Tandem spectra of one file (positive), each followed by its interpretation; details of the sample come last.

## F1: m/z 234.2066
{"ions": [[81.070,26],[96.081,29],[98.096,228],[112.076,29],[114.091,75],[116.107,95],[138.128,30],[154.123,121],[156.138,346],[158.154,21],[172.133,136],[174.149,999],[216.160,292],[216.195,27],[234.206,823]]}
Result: Composition C12H28NO3+; not identified further. A better scan would help confirm this. (p = 0.98). RT = 62 s.
Annotated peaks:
  234.206 C12H28NO3+ (precursor)
  174.149 C9H20NO2+ loss of C3H8O
  172.133 C9H18NO2+ loss of C3H10O
  156.138 C9H18NO+ loss of C3H10O2
  154.123 C9H16NO+ loss of C3H12O2
  116.107 C6H14NO+
  114.091 C6H12NO+
  98.096 C6H12N+

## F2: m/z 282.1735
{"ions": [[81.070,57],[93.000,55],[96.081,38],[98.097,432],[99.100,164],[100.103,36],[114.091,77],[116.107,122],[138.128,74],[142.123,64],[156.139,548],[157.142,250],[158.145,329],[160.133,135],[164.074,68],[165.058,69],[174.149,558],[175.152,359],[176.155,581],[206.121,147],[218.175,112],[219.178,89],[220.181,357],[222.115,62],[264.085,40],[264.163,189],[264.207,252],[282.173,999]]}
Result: Mass differences fit H2O to 264.163. Low-mass fragments fit 174.149 C9H20NO2+, 160.133 C8H18NO2+, 138.128 C9H16N+, 116.107 C6H14NO+, 98.097 C6H12N+, 96.081 C6H10N+, 81.070 C6H9+. No formula scored well. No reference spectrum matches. RT = 73 s

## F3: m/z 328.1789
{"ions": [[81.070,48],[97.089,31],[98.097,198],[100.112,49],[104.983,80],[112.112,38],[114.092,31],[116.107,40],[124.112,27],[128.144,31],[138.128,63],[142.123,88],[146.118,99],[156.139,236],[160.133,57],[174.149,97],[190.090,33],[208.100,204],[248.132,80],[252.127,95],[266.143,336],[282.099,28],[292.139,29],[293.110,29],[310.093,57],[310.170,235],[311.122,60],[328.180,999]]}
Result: Low-mass fragments fit 174.149 C9H20NO2+, 160.133 C8H18NO2+, 156.139 C9H18NO+, 146.118 C7H16NO2+, 142.123 C8H16NO+, 138.128 C9H16N+, 128.144 C8H18N+, 124.112 C8H14N+, 116.107 C6H14NO+, 114.092 C6H12NO+, 112.112 C7H14N+, 100.112 C6H14N+, 98.097 C6H12N+, 81.070 C6H9+. No formula scored well. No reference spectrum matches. RT = 47 s

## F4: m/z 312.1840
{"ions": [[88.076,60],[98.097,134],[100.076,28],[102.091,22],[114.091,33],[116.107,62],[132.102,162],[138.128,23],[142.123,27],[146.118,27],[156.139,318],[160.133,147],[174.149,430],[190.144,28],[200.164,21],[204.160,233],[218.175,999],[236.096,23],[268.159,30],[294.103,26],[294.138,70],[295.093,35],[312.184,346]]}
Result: Ranked ion formulas (unconfirmed): C13H30NO5S+ (score 0.73, explains 85%). If right, neutral C13H29NO5S, [M+H]+. If C13H30NO5S+: fragment formulas: 218.175 C11H24NO3+, 204.160 C10H22NO3+, 174.149 C9H20NO2+, 160.133 C8H18NO2+, 156.139 C9H18NO+, 132.102 C6H14NO2+, 116.107 C6H14NO+, 98.097 C6H12N+, 88.076 C4H10NO+. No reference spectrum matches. RT = 54 s

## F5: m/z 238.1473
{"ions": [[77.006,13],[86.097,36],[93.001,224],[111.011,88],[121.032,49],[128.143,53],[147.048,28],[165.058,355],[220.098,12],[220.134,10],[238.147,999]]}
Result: Probably not a sample metabolite as such: calcium adduct ion, CaC12H24NO+. (p = 0.51). RT = 86 s

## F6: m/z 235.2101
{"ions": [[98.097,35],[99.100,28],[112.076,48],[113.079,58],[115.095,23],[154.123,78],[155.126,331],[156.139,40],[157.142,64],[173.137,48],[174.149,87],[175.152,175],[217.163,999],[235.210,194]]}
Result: Best ion formula, uncertain: C12H28NO3+. The selected precursor is its M+1 isotope peak. RT = 56 s

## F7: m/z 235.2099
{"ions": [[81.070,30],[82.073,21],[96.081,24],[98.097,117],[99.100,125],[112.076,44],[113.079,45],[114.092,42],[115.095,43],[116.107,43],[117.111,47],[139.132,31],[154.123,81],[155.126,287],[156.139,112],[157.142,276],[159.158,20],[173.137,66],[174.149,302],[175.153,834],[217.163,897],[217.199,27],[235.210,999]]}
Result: Composition C12H28NO3+; not identified further. The selected precursor is its M+1 isotope peak. RT = 49 s

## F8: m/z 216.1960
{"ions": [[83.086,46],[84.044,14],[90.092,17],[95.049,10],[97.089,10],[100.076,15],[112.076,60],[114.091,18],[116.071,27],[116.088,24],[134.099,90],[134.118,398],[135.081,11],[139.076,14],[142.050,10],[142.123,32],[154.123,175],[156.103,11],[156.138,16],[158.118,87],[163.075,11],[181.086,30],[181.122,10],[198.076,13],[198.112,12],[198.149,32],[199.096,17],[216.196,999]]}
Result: Ion C12H26NO2+, likely [M+H]+ of C12H25NO2; structure open. (p = 0.90). RT = 85 s.
Annotated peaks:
  216.196 C12H26NO2+ (precursor)
  158.118 C8H16NO2+ loss of C4H10
  154.123 C9H16NO+ loss of C3H10O
  142.123 C8H16NO+ loss of C4H10O
  134.118 C6H16NO2+ loss of C6H10
  116.071 C5H10NO2+
  114.091 C6H12NO+
  112.076 C6H10NO+
  90.092 C4H12NO+
  83.086 C6H11+

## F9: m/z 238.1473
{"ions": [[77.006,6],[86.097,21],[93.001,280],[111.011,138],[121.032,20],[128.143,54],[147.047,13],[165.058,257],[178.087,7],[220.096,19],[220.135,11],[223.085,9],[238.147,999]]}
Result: Probably not a sample metabolite as such: calcium adduct ion, CaC12H24NO+. (p = 0.51). RT = 80 s

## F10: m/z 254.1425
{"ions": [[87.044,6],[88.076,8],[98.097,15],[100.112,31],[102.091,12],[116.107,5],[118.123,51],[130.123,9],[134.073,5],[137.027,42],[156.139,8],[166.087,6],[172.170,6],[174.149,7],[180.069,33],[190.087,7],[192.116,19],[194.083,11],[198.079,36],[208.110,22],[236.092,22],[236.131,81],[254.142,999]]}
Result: Ion C10H24NO4S+, likely [M+H]+ of C10H23NO4S; structure open. (p = 0.78). RT = 75 s.
Annotated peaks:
  254.142 C10H24NO4S+ (precursor)
  236.131 C10H22NO3S+ loss of H2O
  198.079 C6H16NO4S+ loss of C4H8
  180.069 C6H14NO3S+ loss of C4H10O
  174.149 C9H20NO2+ loss of CH4O2S
  172.170 C10H22NO+ loss of H2O3S
  156.139 C9H18NO+ loss of CH6O3S
  137.027 C4H9O3S+
  130.123 C7H16NO+
  118.123 C6H16NO+
  116.107 C6H14NO+
  102.091 C5H12NO+
  100.112 C6H14N+
  98.097 C6H12N+
  88.076 C4H10NO+
  87.044 C4H7O2+
Chance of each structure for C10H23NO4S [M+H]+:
  0.16 CCCCN(CCO)CCCCS(=O)(=O)O (in silico)
  0.84 something else

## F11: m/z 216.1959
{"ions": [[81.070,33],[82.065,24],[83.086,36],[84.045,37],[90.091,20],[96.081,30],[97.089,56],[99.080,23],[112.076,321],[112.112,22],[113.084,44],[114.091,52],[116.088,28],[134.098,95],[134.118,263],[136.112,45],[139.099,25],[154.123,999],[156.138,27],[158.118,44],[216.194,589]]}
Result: Ion C12H26NO2+, likely [M+H]+ of C12H25NO2; structure open. (p = 0.82). RT = 43 s.
Annotated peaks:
  216.194 C12H26NO2+ (precursor)
  158.118 C8H16NO2+ loss of C4H10
  154.123 C9H16NO+ loss of C3H10O
  136.112 C9H14N+ loss of C3H12O2
  134.118 C6H16NO2+ loss of C6H10
  114.091 C6H12NO+
  112.076 C6H10NO+
Chance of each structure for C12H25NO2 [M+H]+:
  0.17 3-[cyclohexyl(3-hydroxypropyl)amino]propan-1-ol, OCCCN(CCCO)C1CCCCC1
  0.83 something else

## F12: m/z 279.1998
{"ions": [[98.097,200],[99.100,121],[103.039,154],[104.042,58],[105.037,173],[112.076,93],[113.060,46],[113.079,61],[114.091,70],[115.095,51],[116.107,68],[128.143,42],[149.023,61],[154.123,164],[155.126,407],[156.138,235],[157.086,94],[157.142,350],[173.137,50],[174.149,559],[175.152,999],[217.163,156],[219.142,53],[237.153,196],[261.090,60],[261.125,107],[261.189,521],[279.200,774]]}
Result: Mass differences fit H2O to 261.189, C3H6 to 237.153. No formula scored well. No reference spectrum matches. RT = 71 s

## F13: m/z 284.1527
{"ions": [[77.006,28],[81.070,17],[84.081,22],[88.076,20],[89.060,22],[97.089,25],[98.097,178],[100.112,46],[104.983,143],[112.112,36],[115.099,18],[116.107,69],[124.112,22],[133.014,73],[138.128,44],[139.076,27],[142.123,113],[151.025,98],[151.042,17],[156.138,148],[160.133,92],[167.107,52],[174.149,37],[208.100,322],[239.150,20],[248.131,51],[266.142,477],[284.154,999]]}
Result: Best ion formula, uncertain: C11H26NO5S+. (p = 0.88). RT = 45 s.
Annotated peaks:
  284.154 C11H26NO5S+ (precursor)
  266.142 C11H24NO4S+ loss of H2O
  248.131 C11H22NO3S+ loss of 2 H2O
  208.100 C8H18NO3S+ loss of C3H8O2
  174.149 C9H20NO2+
  167.107 C10H15O2+
  160.133 C8H18NO2+
  156.138 C9H18NO+
  142.123 C8H16NO+
  139.076 C8H11O2+
  138.128 C9H16N+
  133.014 C4H5O5+
  124.112 C8H14N+
  116.107 C6H14NO+
  112.112 C7H14N+
  104.983 C2HO5+
  100.112 C6H14N+
  98.097 C6H12N+
  89.060 C4H9O2+
  88.076 C4H10NO+
  84.081 C5H10N+
  77.006 C2H5OS+

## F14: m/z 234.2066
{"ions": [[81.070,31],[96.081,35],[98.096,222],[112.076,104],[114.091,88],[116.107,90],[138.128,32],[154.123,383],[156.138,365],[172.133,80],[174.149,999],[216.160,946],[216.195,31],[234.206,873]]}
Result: Composition C12H28NO3+; not identified further. A better scan would help confirm this. (p = 0.98). RT = 50 s.
Annotated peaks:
  234.206 C12H28NO3+ (precursor)
  174.149 C9H20NO2+ loss of C3H8O
  172.133 C9H18NO2+ loss of C3H10O
  156.138 C9H18NO+ loss of C3H10O2
  154.123 C9H16NO+ loss of C3H12O2
  116.107 C6H14NO+
  114.091 C6H12NO+
  112.076 C6H10NO+
  98.096 C6H12N+

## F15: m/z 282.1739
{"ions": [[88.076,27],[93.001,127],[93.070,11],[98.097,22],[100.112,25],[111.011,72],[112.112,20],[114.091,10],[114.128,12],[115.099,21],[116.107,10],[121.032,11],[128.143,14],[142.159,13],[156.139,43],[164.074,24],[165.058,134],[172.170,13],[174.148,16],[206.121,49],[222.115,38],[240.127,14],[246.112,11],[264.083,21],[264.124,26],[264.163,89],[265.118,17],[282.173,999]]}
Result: Mass differences fit H2O to 264.163, C3H6 to 240.127. Ranked ion formulas (unconfirmed): C12H28NO4S+ (score 0.62, explains 80%). If right, neutral C12H27NO4S, [M+H]+. If C12H28NO4S+: fragment formulas: 264.163 C12H26NO3S+, 240.127 C9H22NO4S+, 222.115 C9H20NO3S+, 206.121 C9H20NO2S+, 174.148 C9H20NO2+, 172.170 C10H22NO+, 165.058 C6H13O3S+, 164.074 C6H14NO2S+, 156.139 C9H18NO+, 142.159 C9H20N+, 128.143 C8H18N+, 121.032 C4H9O2S+, 116.107 C6H14NO+, 114.128 C7H16N+, 114.091 C6H12NO+, 112.112 C7H14N+, 111.011 C2H7O3S+, 100.112 C6H14N+, 98.097 C6H12N+, 93.070 C7H9+, 93.001 C2H5O2S+, 88.076 C4H10NO+. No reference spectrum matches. RT = 85 s

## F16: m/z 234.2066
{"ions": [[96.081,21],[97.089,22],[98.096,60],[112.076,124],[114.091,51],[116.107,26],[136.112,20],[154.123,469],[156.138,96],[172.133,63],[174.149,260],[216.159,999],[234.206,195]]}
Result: Composition C12H28NO3+; not identified further. A better scan would help confirm this. RT = 56 s

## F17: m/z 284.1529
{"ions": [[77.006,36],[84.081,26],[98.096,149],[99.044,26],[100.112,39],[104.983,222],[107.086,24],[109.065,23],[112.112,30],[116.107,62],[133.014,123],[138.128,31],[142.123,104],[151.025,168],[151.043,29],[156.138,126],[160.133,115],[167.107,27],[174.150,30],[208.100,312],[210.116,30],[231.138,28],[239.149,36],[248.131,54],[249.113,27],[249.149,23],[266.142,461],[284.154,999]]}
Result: Best ion formula, uncertain: C11H26NO5S+. (p = 0.88). RT = 52 s.
Annotated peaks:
  284.154 C11H26NO5S+ (precursor)
  266.142 C11H24NO4S+ loss of H2O
  248.131 C11H22NO3S+ loss of 2 H2O
  210.116 C8H20NO3S+ loss of C3H6O2
  208.100 C8H18NO3S+ loss of C3H8O2
  174.150 C9H20NO2+
  167.107 C10H15O2+
  160.133 C8H18NO2+
  156.138 C9H18NO+
  151.043 C5H11O3S+
  142.123 C8H16NO+
  138.128 C9H16N+
  133.014 C4H5O5+
  116.107 C6H14NO+
  112.112 C7H14N+
  109.065 C7H9O+
  107.086 C8H11+
  104.983 C2HO5+
  100.112 C6H14N+
  99.044 C5H7O2+
  98.096 C6H12N+
  84.081 C5H10N+
  77.006 C2H5OS+

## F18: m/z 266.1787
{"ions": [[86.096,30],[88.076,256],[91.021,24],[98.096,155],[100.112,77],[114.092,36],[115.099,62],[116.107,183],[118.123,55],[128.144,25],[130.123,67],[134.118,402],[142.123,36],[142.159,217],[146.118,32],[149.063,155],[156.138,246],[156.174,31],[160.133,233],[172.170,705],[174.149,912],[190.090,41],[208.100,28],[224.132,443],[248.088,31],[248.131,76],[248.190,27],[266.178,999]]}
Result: Mass differences fit C3H6 to 224.132. Low-mass fragments fit 174.149 C9H20NO2+, 172.170 C10H22NO+, 160.133 C8H18NO2+, 142.159 C9H20N+, 134.118 C6H16NO2+, 130.123 C7H16NO+, 118.123 C6H16NO+, 116.107 C6H14NO+, 100.112 C6H14N+, 88.076 C4H10NO+. Ranked ion formulas (unconfirmed): C12H28NO3S+ (score 0.31, explains 94%). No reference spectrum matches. RT = 67 s

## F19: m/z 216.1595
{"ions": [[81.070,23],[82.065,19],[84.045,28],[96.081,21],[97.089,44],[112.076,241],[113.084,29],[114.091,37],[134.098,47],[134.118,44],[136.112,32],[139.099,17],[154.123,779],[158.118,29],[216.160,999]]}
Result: Ion C11H22NO3+, likely [M+H]+ of C11H21NO3; structure open. (p = 0.87). RT = 48 s.
Annotated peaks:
  216.160 C11H22NO3+ (precursor)
  154.123 C9H16NO+ loss of C2H6O2
  136.112 C9H14N+ loss of C2H8O3
  134.118 C6H16NO2+ loss of C5H6O
  114.091 C6H12NO+
  112.076 C6H10NO+

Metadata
Source given for the study: environmental samples
Mass spectrometer: Q Exactive
Study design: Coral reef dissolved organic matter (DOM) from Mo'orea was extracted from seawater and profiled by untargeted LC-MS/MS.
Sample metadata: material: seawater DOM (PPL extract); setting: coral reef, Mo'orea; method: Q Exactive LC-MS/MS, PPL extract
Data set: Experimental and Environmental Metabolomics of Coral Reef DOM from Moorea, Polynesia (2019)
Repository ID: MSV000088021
